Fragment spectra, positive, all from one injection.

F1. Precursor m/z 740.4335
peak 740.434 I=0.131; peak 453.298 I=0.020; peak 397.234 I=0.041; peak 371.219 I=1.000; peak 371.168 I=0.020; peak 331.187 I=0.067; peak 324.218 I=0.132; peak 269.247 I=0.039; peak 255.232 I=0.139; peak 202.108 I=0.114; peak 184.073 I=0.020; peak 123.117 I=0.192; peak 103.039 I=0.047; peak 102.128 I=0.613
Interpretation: Fragments with one fitting formula: 123.117 C9H15+, 102.128 C6H16N+. No confident formula. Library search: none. Retention 20.9 min.

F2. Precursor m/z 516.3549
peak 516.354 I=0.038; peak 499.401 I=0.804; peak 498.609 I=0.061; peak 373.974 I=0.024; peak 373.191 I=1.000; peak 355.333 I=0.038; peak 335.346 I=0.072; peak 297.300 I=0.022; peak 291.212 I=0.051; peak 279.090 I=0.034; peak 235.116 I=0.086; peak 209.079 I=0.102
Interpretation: Ion formula C27H50NO8+; adduct and structure open. This scan alone may not settle the call. Some main peaks are unassigned, so the spectrum may be mixed. Retention 19.3 min.

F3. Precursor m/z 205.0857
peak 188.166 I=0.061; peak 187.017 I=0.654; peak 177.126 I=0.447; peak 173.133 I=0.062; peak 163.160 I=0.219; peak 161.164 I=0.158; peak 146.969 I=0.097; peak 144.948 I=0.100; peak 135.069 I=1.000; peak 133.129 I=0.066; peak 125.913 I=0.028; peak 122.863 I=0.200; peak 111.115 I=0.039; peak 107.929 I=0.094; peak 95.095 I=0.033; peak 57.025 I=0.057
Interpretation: Ion formula C12H13O3+; adduct and structure open. This scan alone may not settle the call. Some main peaks are unassigned, so the spectrum may be mixed. Retention 19.9 min.

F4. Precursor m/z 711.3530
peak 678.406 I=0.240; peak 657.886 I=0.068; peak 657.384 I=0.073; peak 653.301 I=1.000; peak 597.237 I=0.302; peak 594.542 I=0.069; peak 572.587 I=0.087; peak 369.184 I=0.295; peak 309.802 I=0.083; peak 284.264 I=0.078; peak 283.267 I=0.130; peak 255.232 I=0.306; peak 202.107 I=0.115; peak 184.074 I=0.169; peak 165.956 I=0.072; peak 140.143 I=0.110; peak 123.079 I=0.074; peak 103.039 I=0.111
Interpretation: Fragments with one fitting formula: 140.143 C9H18N+, 103.039 C4H7O3+. No confident formula. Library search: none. Retention 20.3 min.

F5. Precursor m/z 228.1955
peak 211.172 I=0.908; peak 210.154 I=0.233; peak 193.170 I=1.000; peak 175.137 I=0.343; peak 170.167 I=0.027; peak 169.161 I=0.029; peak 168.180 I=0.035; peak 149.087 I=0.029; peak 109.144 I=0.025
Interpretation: Ion formula C13H26NO2+; adduct and structure open. This scan alone may not settle the call. Some main peaks are unassigned, so the spectrum may be mixed. Retention 21.2 min.

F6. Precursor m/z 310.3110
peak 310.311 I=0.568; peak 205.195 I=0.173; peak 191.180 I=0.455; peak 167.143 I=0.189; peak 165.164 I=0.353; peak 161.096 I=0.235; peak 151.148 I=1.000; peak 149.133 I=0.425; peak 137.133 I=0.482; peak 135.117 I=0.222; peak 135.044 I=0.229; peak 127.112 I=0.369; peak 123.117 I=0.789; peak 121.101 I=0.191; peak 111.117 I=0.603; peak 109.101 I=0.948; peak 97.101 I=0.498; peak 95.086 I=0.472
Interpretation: Best ion formula, uncertain: C20H40NO+. Retention 19.7 min.
Assigned peaks: 95.086 C7H11+; 97.101 C7H13+; 109.101 C8H13+; 111.117 C8H15+; 121.101 C9H13+; 123.117 C9H15+; 127.112 C8H15O+; 135.117 C10H15+; 137.133 C10H17+; 149.133 C11H17+; 151.148 C11H19+; 165.164 C12H21+; 167.143 C11H19O+; 310.311 C20H40NO+ precursor

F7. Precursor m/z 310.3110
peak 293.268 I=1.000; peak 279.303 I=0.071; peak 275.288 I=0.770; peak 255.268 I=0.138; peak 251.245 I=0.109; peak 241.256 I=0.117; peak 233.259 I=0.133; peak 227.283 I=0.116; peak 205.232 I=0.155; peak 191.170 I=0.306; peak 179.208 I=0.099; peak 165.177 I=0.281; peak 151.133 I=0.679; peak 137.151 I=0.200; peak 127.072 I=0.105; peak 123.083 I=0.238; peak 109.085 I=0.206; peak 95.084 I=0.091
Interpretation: Best ion formula, uncertain: C20H40NO+. Some main peaks are unassigned, so the spectrum may be mixed. Retention 19.7 min.

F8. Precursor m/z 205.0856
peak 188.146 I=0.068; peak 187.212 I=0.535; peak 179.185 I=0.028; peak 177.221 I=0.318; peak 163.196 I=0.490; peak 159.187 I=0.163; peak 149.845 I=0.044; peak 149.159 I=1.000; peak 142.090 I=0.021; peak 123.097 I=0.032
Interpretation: Ion formula C12H13O3+; adduct and structure open. This scan alone may not settle the call. Some main peaks are unassigned, so the spectrum may be mixed. Retention 21.0 min.

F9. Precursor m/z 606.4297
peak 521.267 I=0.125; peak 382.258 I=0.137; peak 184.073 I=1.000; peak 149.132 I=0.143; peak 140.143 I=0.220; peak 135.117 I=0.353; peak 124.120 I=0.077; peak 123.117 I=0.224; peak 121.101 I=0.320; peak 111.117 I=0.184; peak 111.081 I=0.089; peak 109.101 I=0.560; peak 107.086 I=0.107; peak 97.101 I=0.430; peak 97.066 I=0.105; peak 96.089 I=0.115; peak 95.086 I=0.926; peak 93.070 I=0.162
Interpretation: Fragments with one fitting formula: 140.143 C9H18N+, 135.117 C10H15+, 123.117 C9H15+, 111.117 C8H15+, 109.101 C8H13+, 107.086 C8H11+, 97.101 C7H13+, 95.086 C7H11+, 93.070 C7H9+. No confident formula. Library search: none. Retention 19.6 min.

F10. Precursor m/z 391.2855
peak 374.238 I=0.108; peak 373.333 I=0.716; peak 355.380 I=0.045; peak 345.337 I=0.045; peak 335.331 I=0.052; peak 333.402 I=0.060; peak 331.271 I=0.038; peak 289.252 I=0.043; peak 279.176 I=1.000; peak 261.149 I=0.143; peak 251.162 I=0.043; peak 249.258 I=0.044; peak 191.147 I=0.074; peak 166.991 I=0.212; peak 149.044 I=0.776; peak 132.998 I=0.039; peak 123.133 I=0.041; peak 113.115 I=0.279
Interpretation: Best ion formula, uncertain: C22H40NaO4+. This scan alone may not settle the call. Some main peaks are unassigned, so the spectrum may be mixed. Retention 21.9 min.

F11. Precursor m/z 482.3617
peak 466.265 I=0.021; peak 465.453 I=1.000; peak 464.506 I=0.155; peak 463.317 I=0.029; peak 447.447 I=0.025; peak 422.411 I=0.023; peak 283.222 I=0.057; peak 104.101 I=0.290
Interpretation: Ion formula C24H53NO6P+; adduct and structure open. This scan alone may not settle the call. Some main peaks are unassigned, so the spectrum may be mixed. Retention 21.5 min.

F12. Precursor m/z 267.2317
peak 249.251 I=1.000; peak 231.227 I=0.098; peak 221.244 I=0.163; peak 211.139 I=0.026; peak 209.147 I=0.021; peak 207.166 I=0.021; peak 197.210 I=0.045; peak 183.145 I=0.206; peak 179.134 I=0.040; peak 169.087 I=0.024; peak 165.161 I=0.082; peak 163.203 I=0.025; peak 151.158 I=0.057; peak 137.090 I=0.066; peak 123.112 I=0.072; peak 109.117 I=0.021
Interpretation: Ion formula C17H31O2+; adduct and structure open. This scan alone may not settle the call. Some main peaks are unassigned, so the spectrum may be mixed. Retention 20.2 min.

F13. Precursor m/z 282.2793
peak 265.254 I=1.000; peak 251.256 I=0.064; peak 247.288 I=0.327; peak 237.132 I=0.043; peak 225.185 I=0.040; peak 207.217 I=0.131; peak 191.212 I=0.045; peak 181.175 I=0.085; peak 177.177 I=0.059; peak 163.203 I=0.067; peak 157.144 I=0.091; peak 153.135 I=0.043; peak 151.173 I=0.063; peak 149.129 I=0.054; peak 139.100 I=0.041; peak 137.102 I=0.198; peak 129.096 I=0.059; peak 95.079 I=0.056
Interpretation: Best ion formula, uncertain: C18H36NO+. Retention 20.4 min.
Assigned peaks: 265.254 C18H33O+ loss of NH3

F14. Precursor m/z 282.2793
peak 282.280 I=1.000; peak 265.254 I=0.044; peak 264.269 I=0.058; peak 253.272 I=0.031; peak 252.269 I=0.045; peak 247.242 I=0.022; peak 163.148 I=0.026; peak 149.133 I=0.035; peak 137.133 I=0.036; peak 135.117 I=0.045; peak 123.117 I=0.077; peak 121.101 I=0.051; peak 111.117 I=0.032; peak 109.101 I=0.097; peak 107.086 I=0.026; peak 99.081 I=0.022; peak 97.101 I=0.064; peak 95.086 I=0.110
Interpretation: Ion C18H36NO+, likely [M+H]+ of C18H35NO; structure open. Retention 20.4 min.
Assigned peaks: 95.086 C7H11+; 97.101 C7H13+; 99.081 C6H11O+; 107.086 C8H11+; 109.101 C8H13+; 111.117 C8H15+; 121.101 C9H13+; 123.117 C9H15+; 135.117 C10H15+; 137.133 C10H17+; 149.133 C11H17+; 247.242 C18H31+ loss of H2O + NH3; 252.269 C17H34N+ loss of CH2O; 264.269 C18H34N+ loss of H2O; 265.254 C18H33O+ loss of NH3; 282.280 C18H36NO+ precursor

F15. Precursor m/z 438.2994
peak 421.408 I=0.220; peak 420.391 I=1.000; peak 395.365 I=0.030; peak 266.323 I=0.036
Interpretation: Ion formula C21H45NO6P+; adduct and structure open. This scan alone may not settle the call. Some main peaks are unassigned, so the spectrum may be mixed. Retention 21.9 min.

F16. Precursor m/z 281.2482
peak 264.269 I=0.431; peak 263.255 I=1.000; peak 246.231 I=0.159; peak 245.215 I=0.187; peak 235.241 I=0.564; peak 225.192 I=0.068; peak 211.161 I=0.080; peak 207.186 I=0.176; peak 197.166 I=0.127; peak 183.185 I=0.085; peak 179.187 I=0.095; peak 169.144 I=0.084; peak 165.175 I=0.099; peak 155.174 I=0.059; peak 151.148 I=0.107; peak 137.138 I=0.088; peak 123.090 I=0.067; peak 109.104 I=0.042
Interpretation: Ion formula C18H33O2+; adduct and structure open. This scan alone may not settle the call. Some main peaks are unassigned, so the spectrum may be mixed. Retention 21.6 min.

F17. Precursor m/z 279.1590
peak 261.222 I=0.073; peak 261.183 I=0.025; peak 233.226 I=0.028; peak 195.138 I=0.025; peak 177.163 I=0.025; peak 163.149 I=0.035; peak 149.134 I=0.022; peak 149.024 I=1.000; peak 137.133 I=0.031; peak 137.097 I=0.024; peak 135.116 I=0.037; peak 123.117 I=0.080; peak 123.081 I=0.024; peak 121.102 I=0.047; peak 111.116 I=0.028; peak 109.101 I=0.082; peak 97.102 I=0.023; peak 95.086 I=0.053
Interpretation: Ion C16H23O4+, likely [M+H]+ of C16H22O4; structure open. Class: Benzene and substituted derivatives. Retention 20.7 min.
Chance of each structure for C16H22O4 [M+H]+: Dibutyl phthalate, CCCCOC(=O)c1ccccc1C(=O)OCCCC: 20%; Diisobutyl phthalate, CC(C)COC(=O)c1ccccc1C(=O)OCC(C)C: 11%; MEHP, CCCCC(CC)COC(=O)c1ccccc1C(=O)O: 6%; Octyl hydrogen phthalate, CCCCCCCCOC(=O)c1ccccc1C(=O)O: 4%; something else: 59%
Assigned peaks: 95.086 C7H11+; 109.101 C8H13+; 121.102 C9H13+; 123.117 C9H15+; 149.024 C8H5O3+

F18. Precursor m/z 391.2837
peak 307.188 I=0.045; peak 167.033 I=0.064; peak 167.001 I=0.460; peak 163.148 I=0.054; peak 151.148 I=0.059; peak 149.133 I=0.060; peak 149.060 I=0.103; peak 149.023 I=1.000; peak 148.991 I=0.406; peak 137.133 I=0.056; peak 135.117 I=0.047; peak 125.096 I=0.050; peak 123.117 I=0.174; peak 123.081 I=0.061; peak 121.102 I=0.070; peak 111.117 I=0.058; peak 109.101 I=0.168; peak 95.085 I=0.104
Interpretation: Best ion formula, uncertain: C24H39O4+. Class: Benzene and substituted derivatives. Retention 20.8 min.
Assigned peaks: 95.085 C7H11+; 109.101 C8H13+; 111.117 C8H15+; 121.102 C9H13+; 123.081 C8H11O+; 123.117 C9H15+; 125.096 C8H13O+; 135.117 C10H15+; 137.133 C10H17+; 149.023 C8H5O3+; 149.060 C9H9O2+; 149.133 C11H17+; 151.148 C11H19+; 163.148 C12H19+; 167.033 C8H7O4+

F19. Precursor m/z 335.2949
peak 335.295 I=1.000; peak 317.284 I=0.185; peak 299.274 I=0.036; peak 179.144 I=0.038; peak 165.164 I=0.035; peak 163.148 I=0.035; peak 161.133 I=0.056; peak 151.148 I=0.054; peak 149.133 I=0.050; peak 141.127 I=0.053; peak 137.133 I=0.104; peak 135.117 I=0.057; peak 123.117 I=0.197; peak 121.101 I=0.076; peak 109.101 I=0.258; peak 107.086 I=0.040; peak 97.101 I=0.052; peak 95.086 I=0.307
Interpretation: Ion C22H39O2+, likely [M+H]+ of C22H38O2; structure open. Class: Fatty Acyls. Retention 21.3 min.
Assigned peaks: 95.086 C7H11+; 97.101 C7H13+; 107.086 C8H11+; 109.101 C8H13+; 121.101 C9H13+; 123.117 C9H15+; 135.117 C10H15+; 137.133 C10H17+; 141.127 C9H17O+; 149.133 C11H17+; 151.148 C11H19+; 161.133 C12H17+; 163.148 C12H19+; 165.164 C12H21+; 179.144 C12H19O+; 299.274 C22H35+ loss of 2 H2O; 317.284 C22H37O+ loss of H2O; 335.295 C22H39O2+ precursor

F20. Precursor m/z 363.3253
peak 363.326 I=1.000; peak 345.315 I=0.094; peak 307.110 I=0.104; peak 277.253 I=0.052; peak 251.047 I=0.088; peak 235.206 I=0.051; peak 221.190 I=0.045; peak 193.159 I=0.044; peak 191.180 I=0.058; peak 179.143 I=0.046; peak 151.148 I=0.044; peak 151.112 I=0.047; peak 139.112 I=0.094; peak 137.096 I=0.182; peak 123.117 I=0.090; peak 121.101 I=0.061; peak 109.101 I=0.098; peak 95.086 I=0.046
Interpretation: Best ion formula, uncertain: C24H43O2+. Retention 20.5 min.
Assigned peaks: 95.086 C7H11+; 109.101 C8H13+; 121.101 C9H13+; 123.117 C9H15+; 137.096 C9H13O+; 139.112 C9H15O+; 151.112 C10H15O+; 151.148 C11H19+; 179.143 C12H19O+; 191.180 C14H23+; 193.159 C13H21O+; 221.190 C15H25O+; 235.206 C16H27O+; 277.253 C19H33O+ loss of C5H10O; 345.315 C24H41O+ loss of H2O; 363.326 C24H43O2+ precursor

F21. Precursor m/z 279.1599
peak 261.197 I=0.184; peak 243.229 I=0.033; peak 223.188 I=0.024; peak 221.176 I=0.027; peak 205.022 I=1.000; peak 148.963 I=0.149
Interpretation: Ion formula C16H23O4+; adduct and structure open. This scan alone may not settle the call. Some main peaks are unassigned, so the spectrum may be mixed. Retention 21.8 min.

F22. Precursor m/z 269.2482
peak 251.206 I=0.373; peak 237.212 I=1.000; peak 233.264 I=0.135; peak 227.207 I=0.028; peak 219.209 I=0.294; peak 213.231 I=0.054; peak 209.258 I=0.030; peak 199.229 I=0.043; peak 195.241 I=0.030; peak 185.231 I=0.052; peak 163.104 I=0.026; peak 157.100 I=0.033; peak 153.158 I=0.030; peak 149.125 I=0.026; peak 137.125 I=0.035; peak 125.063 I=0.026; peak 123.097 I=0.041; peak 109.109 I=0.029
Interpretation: Ion formula C17H33O2+; adduct and structure open. This scan alone may not settle the call. Some main peaks are unassigned, so the spectrum may be mixed. Retention 21.6 min.

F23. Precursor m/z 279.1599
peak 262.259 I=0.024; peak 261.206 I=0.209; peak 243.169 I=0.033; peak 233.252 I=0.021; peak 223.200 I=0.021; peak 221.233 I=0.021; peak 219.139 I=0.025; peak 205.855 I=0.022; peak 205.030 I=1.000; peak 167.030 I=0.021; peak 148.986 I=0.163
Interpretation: Ion formula C16H23O4+; adduct and structure open. This scan alone may not settle the call. Some main peaks are unassigned, so the spectrum may be mixed. Retention 19.6 min.

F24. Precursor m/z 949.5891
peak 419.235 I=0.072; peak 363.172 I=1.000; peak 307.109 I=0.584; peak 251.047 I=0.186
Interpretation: Best ion formula, uncertain: C56H87O8P2+. Retention 19.5 min.
Chance of each structure for C28H43O4P [2M+H]+: bis(2,4-ditert-butylphenyl) hydrogen phosphate, CC(C)(C)c1ccc(OP(=O)(O)Oc2ccc(C(C)(C)C)cc2C(C)(C)C)c(C(C)(C)C)c1: 30%; something else: 70%

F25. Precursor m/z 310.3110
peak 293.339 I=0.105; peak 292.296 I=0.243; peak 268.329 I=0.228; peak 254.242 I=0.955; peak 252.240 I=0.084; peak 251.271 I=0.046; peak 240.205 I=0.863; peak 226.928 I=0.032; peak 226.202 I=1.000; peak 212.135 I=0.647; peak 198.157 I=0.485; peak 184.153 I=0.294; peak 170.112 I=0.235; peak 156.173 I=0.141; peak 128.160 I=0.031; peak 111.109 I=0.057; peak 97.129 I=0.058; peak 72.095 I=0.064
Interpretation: Best ion formula, uncertain: C20H40NO+. This scan alone may not settle the call. Some main peaks are unassigned, so the spectrum may be mixed. Retention 19.8 min.

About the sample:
Organism or sample type: Homo sapiens
Instrument: LTQ Orbitrap Velos
This injection: method: lipidomics LC-MS/MS, HSST3 column, positive mode; material: primary lung fibroblasts; treatment: mock infection (control); time: 24 h
Data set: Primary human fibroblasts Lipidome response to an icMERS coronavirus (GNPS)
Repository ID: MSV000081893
